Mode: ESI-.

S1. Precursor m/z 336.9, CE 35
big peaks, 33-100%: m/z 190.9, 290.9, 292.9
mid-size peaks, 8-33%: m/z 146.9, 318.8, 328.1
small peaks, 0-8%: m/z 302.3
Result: Reads as inorganic or metal-containing ion. A better scan would help confirm this. tR 548 s.

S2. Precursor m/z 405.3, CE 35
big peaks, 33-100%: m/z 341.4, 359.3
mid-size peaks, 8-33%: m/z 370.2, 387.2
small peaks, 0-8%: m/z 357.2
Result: Best ion formula, uncertain: C21H41O5S-. The call may need more than this one scan. The spectrum may be mixed. tR 3153 s.

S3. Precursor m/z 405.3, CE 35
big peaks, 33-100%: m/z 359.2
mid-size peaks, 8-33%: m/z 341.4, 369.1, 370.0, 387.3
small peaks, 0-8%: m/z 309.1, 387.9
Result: Best ion formula, uncertain: C21H41O5S-. The call may need more than this one scan. tR 3256 s.

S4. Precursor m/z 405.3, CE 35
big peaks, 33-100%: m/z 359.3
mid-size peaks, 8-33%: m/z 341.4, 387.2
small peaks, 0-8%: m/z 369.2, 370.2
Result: Best ion formula, uncertain: C21H41O5S-. The call may need more than this one scan. tR 3784 s.

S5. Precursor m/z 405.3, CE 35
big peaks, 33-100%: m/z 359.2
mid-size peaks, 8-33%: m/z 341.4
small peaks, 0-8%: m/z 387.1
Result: Best ion formula, uncertain: C21H41O5S-. The call may need more than this one scan. tR 3923 s.

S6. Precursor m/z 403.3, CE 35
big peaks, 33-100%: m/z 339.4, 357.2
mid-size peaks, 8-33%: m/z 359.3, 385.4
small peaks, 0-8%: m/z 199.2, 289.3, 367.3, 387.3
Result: Best ion formula, uncertain: C24H35O5-. The call may need more than this one scan. tR 4016 s.

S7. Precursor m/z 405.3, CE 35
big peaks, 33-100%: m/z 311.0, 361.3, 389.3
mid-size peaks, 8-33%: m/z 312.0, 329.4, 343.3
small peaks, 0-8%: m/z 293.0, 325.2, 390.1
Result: Best ion formula, uncertain: C21H41O5S-. The call may need more than this one scan. tR 4069 s.

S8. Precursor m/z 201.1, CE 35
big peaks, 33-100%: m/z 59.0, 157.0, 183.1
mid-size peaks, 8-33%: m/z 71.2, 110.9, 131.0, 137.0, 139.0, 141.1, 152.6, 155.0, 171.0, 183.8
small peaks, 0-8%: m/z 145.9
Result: Best ion formula, uncertain: C11H21O3-. The call may need more than this one scan. tR 4236 s.

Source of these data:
Acquired on: LTQ-FT (Thermo Fisher Scientific)
Sample metadata: blank injection
Title: LC-MS analysis of parsley
Repository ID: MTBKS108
